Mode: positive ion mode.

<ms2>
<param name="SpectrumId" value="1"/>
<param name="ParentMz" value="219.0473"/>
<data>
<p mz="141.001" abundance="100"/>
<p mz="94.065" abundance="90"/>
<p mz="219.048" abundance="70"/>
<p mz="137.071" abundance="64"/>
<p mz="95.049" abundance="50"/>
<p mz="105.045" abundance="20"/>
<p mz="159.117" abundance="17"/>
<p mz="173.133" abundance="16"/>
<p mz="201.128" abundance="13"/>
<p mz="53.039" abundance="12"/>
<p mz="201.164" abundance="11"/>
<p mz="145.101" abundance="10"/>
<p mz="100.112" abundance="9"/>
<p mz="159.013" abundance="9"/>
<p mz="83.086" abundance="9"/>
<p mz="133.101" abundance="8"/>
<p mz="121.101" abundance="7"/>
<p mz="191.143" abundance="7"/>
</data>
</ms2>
Neutral losses: C6H6 to 141.001. Ion formula C12H11O2S+; adduct and structure open. This scan alone may not settle the call. Elutes at 1007 s.

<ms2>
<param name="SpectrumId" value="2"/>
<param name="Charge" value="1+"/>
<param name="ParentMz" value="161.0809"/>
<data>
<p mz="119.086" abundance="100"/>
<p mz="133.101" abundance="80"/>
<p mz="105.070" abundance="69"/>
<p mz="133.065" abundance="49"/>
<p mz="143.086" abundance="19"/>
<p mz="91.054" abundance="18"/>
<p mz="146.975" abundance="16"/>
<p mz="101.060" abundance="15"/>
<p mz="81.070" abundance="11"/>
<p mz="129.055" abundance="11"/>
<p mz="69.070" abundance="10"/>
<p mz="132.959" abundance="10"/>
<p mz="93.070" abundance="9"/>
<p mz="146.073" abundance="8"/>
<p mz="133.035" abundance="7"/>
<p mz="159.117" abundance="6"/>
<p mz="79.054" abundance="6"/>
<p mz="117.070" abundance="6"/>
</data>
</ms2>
Neutral losses: CH4O to 129.055, C2H4O2 to 101.060. Ion formula probably C7H13O4+. The call may need more than this one scan. Elutes at 1013 s.

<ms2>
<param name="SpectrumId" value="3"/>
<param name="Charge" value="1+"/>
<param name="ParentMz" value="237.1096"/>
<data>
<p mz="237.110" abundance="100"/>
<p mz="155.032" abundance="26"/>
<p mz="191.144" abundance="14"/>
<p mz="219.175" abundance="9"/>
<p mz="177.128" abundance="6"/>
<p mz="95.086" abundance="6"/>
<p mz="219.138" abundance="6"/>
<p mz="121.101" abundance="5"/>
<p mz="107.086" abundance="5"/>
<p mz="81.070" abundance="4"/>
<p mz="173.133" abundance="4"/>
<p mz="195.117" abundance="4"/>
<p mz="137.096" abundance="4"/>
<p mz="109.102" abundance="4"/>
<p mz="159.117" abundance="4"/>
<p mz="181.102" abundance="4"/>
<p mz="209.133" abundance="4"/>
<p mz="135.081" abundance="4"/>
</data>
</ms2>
Ion formula probably C11H18NaO4+. Another ion of the same compound would help confirm this. (p = 0.86). Elutes at 1013 s.

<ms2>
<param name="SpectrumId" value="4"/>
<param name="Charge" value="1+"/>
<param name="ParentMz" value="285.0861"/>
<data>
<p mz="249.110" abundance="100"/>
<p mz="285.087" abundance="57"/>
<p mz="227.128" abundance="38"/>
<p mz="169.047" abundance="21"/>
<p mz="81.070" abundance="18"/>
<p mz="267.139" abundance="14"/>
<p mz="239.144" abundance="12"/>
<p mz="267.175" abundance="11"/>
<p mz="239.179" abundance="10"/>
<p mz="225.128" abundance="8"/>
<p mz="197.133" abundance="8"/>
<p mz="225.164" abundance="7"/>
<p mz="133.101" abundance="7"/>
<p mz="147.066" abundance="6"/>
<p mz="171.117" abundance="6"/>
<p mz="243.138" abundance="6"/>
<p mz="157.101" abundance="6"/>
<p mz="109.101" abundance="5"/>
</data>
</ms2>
Neutral losses: HCl to 249.110. Low-mass fragments fit 133.101 C10H13+, 81.070 C6H9+. No confident formula. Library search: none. Elutes at 1025 s.

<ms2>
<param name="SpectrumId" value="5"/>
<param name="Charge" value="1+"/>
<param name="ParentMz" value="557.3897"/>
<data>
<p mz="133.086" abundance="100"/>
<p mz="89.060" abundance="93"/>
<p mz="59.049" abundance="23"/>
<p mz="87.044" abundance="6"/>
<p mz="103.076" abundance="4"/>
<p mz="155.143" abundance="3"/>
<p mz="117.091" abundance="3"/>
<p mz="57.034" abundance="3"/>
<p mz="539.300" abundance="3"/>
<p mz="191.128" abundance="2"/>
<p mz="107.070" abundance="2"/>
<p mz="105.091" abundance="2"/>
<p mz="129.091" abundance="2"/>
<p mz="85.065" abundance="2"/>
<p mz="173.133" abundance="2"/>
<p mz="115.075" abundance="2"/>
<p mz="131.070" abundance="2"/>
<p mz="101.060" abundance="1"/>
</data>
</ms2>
Ion formula probably C27H57O11+. Another ion of the same compound would help confirm this. (p = 0.82). Elutes at 1029 s.

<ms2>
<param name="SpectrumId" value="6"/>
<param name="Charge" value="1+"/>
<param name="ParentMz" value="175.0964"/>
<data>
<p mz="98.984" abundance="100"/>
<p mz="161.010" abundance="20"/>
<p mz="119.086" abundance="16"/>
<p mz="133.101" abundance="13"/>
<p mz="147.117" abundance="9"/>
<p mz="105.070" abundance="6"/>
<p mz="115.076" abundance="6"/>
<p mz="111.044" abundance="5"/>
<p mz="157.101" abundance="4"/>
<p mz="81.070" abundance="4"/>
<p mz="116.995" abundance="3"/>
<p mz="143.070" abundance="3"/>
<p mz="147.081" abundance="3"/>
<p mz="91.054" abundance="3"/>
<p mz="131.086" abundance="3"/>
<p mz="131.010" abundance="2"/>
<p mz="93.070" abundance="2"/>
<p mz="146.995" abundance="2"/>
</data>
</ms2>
Ion formula probably C8H15O4+. The call may need more than this one scan. Much of the strong signal is not assigned to this ion. Elutes at 1044 s.

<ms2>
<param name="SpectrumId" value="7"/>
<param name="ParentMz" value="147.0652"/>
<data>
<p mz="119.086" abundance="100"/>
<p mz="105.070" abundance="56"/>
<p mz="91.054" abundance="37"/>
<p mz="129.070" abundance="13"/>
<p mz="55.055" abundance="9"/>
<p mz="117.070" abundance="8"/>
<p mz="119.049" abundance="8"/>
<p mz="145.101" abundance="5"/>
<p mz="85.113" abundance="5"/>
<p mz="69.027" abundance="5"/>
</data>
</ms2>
Low-mass fragments fit 55.055 C4H7+. No confident formula. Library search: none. Elutes at 1046 s.

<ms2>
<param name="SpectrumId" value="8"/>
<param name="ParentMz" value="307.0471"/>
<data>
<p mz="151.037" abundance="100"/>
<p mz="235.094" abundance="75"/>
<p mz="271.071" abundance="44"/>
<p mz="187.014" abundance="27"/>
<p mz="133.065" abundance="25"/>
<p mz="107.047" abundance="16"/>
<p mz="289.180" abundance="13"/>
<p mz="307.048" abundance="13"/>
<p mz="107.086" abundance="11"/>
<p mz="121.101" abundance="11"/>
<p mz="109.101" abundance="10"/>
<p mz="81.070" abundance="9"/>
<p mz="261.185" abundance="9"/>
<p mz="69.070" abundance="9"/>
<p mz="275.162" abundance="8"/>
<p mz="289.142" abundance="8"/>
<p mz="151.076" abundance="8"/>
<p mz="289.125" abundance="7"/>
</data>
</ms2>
Neutral losses: HCl to 271.071. Low-mass fragments fit 121.101 C9H13+, 109.101 C8H13+, 107.086 C8H11+, 81.070 C6H9+, 69.070 C5H9+. No confident formula. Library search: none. Elutes at 1050 s.

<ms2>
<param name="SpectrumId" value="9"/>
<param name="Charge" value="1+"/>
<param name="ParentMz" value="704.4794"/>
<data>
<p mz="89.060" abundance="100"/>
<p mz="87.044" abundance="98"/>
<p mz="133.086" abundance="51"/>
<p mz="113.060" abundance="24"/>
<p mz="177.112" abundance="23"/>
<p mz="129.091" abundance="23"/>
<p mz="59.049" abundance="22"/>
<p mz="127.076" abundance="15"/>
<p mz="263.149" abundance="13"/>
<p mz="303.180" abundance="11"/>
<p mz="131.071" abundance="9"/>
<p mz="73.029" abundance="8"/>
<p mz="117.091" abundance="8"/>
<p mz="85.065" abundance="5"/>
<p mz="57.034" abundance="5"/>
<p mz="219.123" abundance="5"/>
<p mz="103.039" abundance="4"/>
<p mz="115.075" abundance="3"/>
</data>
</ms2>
Ion formula probably C33H70NO14+. (p = 0.61). Elutes at 1052 s.

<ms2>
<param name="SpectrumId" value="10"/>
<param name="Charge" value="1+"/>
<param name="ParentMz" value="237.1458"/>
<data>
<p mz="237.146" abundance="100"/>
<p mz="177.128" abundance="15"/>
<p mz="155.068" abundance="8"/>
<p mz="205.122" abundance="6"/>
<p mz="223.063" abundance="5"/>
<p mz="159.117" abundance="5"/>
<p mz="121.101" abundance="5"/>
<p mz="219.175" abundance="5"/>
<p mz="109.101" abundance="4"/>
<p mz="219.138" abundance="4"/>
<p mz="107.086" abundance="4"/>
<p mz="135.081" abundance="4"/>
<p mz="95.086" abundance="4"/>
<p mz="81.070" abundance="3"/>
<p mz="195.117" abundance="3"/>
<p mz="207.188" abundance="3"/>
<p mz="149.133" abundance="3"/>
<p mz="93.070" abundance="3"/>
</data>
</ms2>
Ion formula probably C12H22NaO3+. The call may need more than this one scan. (p = 0.77). Elutes at 1053 s.

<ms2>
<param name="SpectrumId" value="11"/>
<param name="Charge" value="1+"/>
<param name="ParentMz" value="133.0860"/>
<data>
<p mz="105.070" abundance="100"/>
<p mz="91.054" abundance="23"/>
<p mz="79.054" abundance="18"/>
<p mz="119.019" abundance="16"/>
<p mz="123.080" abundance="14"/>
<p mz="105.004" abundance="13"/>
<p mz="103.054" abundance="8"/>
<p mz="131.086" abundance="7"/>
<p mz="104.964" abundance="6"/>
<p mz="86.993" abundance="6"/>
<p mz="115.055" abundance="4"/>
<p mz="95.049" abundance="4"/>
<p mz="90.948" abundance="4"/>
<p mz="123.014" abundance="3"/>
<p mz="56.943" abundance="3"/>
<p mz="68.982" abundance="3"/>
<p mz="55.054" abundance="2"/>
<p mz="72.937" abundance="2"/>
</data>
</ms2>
Neutral losses: 3 H2O to 79.054. Ion formula probably C6H13O3+. Another ion of the same compound would help confirm this. Elutes at 1056 s.

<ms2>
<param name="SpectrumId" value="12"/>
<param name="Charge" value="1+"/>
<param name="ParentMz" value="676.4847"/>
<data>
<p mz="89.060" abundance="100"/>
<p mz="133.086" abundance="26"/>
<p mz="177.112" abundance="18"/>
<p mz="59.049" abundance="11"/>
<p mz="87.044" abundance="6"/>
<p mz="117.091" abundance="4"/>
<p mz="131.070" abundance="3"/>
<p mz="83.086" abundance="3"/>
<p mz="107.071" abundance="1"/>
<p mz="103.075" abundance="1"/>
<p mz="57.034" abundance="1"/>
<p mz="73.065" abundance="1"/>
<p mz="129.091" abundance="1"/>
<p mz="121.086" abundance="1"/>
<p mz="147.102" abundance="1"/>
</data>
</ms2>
Tentatively CCCCCCCCOCCOCCOCCOCCOCCOCCOCCOCCOCCOCCOCCOCCO (C32H66O13, [M+NH4]+). (p = 0.69). Elutes at 1057 s.
Possible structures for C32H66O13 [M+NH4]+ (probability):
  CCCCCCCCOCCOCCOCCOCCOCCOCCOCCOCCOCCOCCOCCOCCO: 0.69
  other: 0.31

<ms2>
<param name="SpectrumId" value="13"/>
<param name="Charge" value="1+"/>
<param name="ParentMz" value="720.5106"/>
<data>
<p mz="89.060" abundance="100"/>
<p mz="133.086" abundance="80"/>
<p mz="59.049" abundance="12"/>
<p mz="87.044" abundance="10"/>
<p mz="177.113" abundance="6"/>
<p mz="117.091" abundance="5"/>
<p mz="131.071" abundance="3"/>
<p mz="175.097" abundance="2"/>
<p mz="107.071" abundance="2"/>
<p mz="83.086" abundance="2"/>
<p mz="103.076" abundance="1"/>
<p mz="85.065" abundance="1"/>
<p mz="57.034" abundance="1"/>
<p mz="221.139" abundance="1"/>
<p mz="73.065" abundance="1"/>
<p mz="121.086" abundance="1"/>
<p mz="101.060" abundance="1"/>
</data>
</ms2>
Low-mass fragments fit 89.060 C4H9O2+, 87.044 C4H7O2+, 59.049 C3H7O+. No confident formula. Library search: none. Elutes at 1060 s.

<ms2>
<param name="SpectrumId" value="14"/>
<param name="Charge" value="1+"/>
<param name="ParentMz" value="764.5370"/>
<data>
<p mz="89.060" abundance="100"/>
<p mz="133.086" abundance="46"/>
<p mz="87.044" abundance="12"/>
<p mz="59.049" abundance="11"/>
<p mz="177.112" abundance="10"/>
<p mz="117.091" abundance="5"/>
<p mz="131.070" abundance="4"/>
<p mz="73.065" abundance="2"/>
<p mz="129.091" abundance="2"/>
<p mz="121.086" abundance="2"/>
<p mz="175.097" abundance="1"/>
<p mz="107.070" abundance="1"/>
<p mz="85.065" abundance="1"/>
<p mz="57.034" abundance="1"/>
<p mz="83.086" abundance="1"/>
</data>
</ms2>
Ion formula probably C36H78NO15+. (p = 0.65). Elutes at 1061 s.
Possible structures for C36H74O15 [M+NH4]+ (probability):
  CCCCCCCCOCCOCCOCCOCCOCCOCCOCCOCCOCCOCCOCCOCCOCCOCCO: 0.43
  other: 0.57

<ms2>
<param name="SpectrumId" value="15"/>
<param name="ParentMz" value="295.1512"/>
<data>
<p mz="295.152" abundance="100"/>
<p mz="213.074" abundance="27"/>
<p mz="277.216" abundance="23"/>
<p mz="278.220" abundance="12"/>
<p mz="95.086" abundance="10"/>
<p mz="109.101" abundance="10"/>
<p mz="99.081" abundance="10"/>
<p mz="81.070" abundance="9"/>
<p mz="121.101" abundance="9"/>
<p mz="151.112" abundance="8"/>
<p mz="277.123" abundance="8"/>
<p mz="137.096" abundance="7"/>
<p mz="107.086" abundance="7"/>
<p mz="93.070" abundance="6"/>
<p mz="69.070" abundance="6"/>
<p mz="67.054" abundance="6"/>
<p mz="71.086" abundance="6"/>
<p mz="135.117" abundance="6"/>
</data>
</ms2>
Ion formula probably C14H24NaO5+. Another ion of the same compound would help confirm this. (p = 0.55). Elutes at 1062 s.

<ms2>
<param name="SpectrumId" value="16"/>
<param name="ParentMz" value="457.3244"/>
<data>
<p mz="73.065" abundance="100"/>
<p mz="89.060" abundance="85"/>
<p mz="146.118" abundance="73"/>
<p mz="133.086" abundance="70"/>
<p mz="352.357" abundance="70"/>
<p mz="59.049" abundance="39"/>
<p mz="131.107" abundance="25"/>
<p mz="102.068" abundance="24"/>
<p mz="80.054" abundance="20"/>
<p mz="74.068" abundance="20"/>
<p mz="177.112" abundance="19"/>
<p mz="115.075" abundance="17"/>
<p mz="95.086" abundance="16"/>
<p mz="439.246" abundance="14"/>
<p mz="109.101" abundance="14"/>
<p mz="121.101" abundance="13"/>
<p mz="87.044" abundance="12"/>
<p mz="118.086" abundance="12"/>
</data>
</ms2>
Low-mass fragments fit 121.101 C9H13+, 118.086 C5H12NO2+, 109.101 C8H13+, 95.086 C7H11+, 89.060 C4H9O2+, 87.044 C4H7O2+, 59.049 C3H7O+. No confident formula. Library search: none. Elutes at 1067 s.

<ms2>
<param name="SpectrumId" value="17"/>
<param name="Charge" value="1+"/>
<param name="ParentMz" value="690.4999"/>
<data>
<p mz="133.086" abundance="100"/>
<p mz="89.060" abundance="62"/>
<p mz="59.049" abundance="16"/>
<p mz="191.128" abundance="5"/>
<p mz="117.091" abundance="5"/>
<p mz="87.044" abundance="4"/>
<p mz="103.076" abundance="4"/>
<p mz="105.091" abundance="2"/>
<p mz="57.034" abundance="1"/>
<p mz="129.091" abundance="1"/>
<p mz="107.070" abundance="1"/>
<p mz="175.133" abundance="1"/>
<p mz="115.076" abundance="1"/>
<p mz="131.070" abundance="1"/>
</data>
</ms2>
C33H72NO13+; most likely C33H68O13 as [M+NH4]+. No structure assigned. (p = 0.90). Elutes at 1083 s.

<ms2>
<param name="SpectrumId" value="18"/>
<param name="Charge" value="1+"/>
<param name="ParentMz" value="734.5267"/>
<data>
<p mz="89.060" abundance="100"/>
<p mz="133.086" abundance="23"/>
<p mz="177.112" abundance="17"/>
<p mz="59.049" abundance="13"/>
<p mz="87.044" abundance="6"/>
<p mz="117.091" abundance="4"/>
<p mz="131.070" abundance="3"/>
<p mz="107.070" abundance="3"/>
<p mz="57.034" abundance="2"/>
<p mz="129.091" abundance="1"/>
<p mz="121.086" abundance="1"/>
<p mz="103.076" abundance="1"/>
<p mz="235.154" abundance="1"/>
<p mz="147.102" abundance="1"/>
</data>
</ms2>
C35H76NO14+; most likely C35H72O14 as [M+NH4]+. No structure assigned. (p = 0.75). Elutes at 1084 s.
Possible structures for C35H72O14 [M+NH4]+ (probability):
  CC(CO)OCC(C)OCC(C)OCC(C)OCC(C)OCC(C)OCC(C)OCC(C)OCC(C)OCCOCCOCCOCCO (in silico): 0.14
  CCCCCCCCCOCCOCCOCCOCCOCCOCCOCCOCCOCCOCCOCCOCCOCCO: 0.05
  other: 0.81

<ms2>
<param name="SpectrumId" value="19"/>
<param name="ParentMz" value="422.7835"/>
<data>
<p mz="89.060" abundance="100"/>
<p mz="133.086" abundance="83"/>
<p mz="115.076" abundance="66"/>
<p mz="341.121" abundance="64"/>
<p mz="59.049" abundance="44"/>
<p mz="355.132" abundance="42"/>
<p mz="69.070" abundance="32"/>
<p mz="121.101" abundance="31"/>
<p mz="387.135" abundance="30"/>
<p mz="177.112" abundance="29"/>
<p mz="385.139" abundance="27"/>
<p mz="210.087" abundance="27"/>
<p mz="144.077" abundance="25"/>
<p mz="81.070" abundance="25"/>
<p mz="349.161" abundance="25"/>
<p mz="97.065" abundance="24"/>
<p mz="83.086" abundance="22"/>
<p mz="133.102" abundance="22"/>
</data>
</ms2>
Low-mass fragments fit 121.101 C9H13+, 115.076 C6H11O2+, 97.065 C6H9O+, 89.060 C4H9O2+, 83.086 C6H11+, 81.070 C6H9+, 69.070 C5H9+, 59.049 C3H7O+. No confident formula. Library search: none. Elutes at 1086 s.

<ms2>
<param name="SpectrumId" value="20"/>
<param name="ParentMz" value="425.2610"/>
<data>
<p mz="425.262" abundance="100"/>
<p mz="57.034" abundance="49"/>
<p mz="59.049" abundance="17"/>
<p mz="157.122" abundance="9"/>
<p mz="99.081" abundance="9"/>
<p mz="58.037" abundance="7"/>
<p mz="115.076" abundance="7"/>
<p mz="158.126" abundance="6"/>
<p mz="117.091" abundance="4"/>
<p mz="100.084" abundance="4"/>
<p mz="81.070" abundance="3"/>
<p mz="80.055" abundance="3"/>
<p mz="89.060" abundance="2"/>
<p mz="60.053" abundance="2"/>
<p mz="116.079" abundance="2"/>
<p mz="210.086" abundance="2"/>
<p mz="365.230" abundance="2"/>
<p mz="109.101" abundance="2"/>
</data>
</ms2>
Low-mass fragments fit 99.081 C6H11O+, 81.070 C6H9+, 59.049 C3H7O+, 57.034 C3H5O+. No confident formula. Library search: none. Elutes at 1088 s.

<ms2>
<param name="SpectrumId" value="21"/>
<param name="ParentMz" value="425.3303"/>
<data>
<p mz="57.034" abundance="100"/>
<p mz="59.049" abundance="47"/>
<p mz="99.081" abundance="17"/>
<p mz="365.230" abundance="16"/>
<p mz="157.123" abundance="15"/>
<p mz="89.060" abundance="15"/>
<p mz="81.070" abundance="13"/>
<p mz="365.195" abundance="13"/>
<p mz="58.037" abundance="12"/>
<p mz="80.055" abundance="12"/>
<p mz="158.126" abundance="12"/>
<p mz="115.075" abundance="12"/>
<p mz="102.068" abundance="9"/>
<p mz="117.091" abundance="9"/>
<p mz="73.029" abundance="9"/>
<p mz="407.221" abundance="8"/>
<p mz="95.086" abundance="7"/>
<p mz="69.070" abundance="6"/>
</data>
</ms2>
Tentatively C=CCOCC(C)OCC(C)OCC(C)OCC(C)OCC(C)OCC(C)O (C21H42O7, [M+NH4]+). Likely class: Organooxygen compounds. The selected precursor is its M+1 isotope peak. (p = 0.53). Elutes at 1092 s.

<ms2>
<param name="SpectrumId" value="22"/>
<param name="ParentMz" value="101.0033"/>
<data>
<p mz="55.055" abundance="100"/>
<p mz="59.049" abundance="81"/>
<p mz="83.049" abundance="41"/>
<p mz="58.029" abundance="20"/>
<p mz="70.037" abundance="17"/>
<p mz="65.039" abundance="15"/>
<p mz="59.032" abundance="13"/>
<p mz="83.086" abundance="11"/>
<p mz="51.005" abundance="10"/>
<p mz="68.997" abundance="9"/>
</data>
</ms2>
Ion formula C2H6NaOS+; adduct and structure open. Another ion of the same compound would help confirm this. Elutes at 1096 s.

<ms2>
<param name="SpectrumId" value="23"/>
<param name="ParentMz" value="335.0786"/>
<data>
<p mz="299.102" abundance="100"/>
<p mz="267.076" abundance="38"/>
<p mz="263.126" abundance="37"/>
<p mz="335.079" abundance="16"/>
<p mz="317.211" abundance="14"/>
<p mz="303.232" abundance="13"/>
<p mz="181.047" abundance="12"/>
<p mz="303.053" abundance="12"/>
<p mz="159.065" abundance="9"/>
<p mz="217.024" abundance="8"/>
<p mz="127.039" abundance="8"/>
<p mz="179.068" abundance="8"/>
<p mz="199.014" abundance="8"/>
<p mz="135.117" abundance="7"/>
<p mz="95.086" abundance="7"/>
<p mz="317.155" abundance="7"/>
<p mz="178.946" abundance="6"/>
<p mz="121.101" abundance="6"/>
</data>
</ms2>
Neutral losses: CH4O to 303.053, HCl to 299.102. Low-mass fragments fit 135.117 C10H15+, 121.101 C9H13+, 95.086 C7H11+. No confident formula. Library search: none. Elutes at 1103 s.

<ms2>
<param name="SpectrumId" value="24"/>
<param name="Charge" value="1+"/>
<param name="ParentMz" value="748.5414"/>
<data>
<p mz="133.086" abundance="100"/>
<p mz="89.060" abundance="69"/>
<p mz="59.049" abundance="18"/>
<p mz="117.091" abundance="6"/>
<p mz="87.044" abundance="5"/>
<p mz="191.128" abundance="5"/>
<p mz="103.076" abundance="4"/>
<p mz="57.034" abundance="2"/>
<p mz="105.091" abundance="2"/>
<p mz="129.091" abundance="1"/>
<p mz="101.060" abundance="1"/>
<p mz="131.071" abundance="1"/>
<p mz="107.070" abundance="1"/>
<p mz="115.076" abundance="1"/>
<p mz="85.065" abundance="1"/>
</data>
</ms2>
Ion formula probably C36H78NO14+. Likely class: Organooxygen compounds. (p = 0.53). Elutes at 1107 s.

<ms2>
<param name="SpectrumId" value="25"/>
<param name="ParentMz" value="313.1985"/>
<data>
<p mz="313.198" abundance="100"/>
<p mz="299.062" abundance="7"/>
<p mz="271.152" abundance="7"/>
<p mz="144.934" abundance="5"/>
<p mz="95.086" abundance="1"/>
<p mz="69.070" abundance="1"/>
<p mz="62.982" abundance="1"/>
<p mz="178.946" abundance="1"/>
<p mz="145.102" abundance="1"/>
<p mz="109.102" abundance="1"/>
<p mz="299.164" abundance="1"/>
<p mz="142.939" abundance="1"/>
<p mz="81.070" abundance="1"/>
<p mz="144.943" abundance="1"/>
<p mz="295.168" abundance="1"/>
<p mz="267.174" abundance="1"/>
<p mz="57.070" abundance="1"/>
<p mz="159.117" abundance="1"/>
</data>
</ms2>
Neutral losses: C3H6 to 271.152. Low-mass fragments fit 159.117 C12H15+, 145.102 C11H13+, 109.102 C8H13+, 95.086 C7H11+, 81.070 C6H9+, 69.070 C5H9+, 57.070 C4H9+. No confident formula. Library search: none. Elutes at 1161 s.

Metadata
Mass spectrometer: Q Exactive HF
This injection: method: LC-HRMS Q Exactive HF, positive mode; setting: river, Luxembourg monitoring; material: river surface water; extract: solid-phase extraction (HLB disk), acetonitrile/water 10:90
Data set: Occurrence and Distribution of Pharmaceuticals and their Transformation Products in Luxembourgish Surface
